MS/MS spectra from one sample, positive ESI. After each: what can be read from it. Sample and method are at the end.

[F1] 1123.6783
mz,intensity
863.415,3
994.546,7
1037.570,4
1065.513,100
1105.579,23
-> Best ion formula, uncertain: C60H92N8NaO11+. A better scan would help confirm this. Some main peaks are unassigned, so the spectrum may be mixed. Retention time: 2805 s. Energy setting: 35.

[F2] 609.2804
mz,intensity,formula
195.061,16,C5H11N2O6+
236.094,8,C12H14NO4+
365.157,15,
366.250,5,
368.127,11,
395.198,15,
396.338,7,
397.249,96,
398.323,24,
436.168,11,
448.247,100,C28H34NO4+
449.230,23,
577.318,23,
578.293,9,
591.221,4,
-> Tentatively Reserpine, COC(=O)C1C2CC3c4[nH]c5cc(OC)ccc5c4CCN3CC2CC(OC(=O)c2cc(OC)c(OC)c(OC)c2)C1OC (C33H40N2O9, [M+H]+). A better scan would help confirm this. Confidence 0.52. Retention time: 2806 s. Energy setting: 35.
Chance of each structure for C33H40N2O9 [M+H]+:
  0.52 Reserpine, COC(=O)C1C2CC3c4[nH]c5cc(OC)ccc5c4CCN3CC2CC(OC(=O)c2cc(OC)c(OC)c(OC)c2)C1OC
  0.20 Methoserpidine, COC(=O)C1C2CC3c4[nH]c5ccc(OC)cc5c4CCN3CC2CC(OC(=O)c2cc(OC)c(OC)c(OC)c2)C1OC
  0.03 COc1ccc2c3c([nH]c2c1)C1CC2C(CC(OC(=O)c4cc(OC)c(OC)c(OC)c4)C(OC)C2OC(C)=O)CN1CC3
  0.25 not listed

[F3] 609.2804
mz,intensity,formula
195.108,18,
236.168,9,
365.242,14,C20H33N2O4+
366.251,5,
368.175,12,
395.231,13,
396.417,6,
397.260,100,
398.284,24,C29H36N+
436.143,13,C24H22NO7+
448.194,94,
449.203,24,
577.232,24,
578.268,8,
591.307,3,
-> Best ion formula, uncertain: C33H41N2O9+. A better scan would help confirm this. Confidence 0.87. Retention time: 2808 s. Energy setting: 35.

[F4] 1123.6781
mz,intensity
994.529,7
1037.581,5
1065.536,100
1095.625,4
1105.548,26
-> Best ion formula, uncertain: C60H92N8NaO11+. A better scan would help confirm this. Some main peaks are unassigned, so the spectrum may be mixed. Retention time: 2808 s. Energy setting: 35.

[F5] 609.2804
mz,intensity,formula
195.054,16,C12H7N2O+
236.213,8,
365.207,12,C19H29N2O5+
366.301,4,
368.200,10,C26H26NO+
395.225,13,
397.195,100,
398.346,24,
434.210,3,
436.103,13,C23H18NO8+
448.201,92,
449.245,23,
577.284,22,
578.249,6,
-> Tentatively Reserpine, COC(=O)C1C2CC3c4[nH]c5cc(OC)ccc5c4CCN3CC2CC(OC(=O)c2cc(OC)c(OC)c(OC)c2)C1OC (C33H40N2O9, [M+H]+). A better scan would help confirm this. Confidence 0.53. Retention time: 2809 s. Energy setting: 35.
Chance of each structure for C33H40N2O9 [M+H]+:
  0.53 Reserpine, COC(=O)C1C2CC3c4[nH]c5cc(OC)ccc5c4CCN3CC2CC(OC(=O)c2cc(OC)c(OC)c(OC)c2)C1OC
  0.20 Methoserpidine, COC(=O)C1C2CC3c4[nH]c5ccc(OC)cc5c4CCN3CC2CC(OC(=O)c2cc(OC)c(OC)c(OC)c2)C1OC
  0.03 COc1ccc2c3c([nH]c2c1)C1CC2C(CC(OC(=O)c4cc(OC)c(OC)c(OC)c4)C(OC)C2OC(C)=O)CN1CC3
  0.24 not listed

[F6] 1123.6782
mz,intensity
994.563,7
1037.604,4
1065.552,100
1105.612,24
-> Best ion formula, uncertain: C60H92N8NaO11+. A better scan would help confirm this. Some main peaks are unassigned, so the spectrum may be mixed. Retention time: 2810 s. Energy setting: 35.

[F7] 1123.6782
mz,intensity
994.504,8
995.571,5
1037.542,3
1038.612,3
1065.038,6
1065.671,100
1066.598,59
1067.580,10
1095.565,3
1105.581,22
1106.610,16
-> Tentatively Aureobasidin A, CCC(C)C1NC(=O)C2CCCN2C(=O)C(Cc2ccccc2)N(C)C(=O)C(Cc2ccccc2)NC(=O)C(C(C)C)N(C)C(=O)C(C(C)CC)OC(=O)C(C(C)(C)O)N(C)C(=O)C(CC(C)C)NC(=O)C(C(C)C)N(C)C1=O or a related isomer (C60H92N8O11, [M+Na]+). A better scan would help confirm this. Confidence 0.67. Retention time: 2811 s. Energy setting: 35.
Chance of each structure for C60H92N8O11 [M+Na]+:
  0.14 Aureobasidin A, CCC(C)C1NC(=O)C2CCCN2C(=O)C(Cc2ccccc2)N(C)C(=O)C(Cc2ccccc2)NC(=O)C(C(C)C)N(C)C(=O)C(C(C)CC)OC(=O)C(C(C)(C)O)N(C)C(=O)C(CC(C)C)NC(=O)C(C(C)C)N(C)C1=O
  0.86 not listed

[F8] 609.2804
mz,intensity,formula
195.120,17,
236.187,9,C11H26NO4+
365.226,12,
366.262,6,
368.193,12,C15H30NO9+
395.217,13,C20H31N2O6+
397.203,100,
398.240,23,
434.260,3,
436.184,13,
448.209,90,
449.229,19,
577.304,23,
578.324,7,
591.306,3,
592.253,4,
-> Best ion formula, uncertain: C33H41N2O9+. A better scan would help confirm this. Confidence 0.66. Retention time: 2813 s. Energy setting: 35.
Chance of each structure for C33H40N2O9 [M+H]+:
  0.30 Reserpine, COC(=O)C1C2CC3c4[nH]c5cc(OC)ccc5c4CCN3CC2CC(OC(=O)c2cc(OC)c(OC)c(OC)c2)C1OC
  0.06 Methoserpidine, COC(=O)C1C2CC3c4[nH]c5ccc(OC)cc5c4CCN3CC2CC(OC(=O)c2cc(OC)c(OC)c(OC)c2)C1OC
  0.64 not listed

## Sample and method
Species named by the depositors: Cucurbita maxima
Mass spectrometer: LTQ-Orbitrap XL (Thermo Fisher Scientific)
This injection: treatment: raw; isolate: KDRI2022_SE67_CM0001; tissue: fruit
Dataset: LC-MS analysis of boiled squash
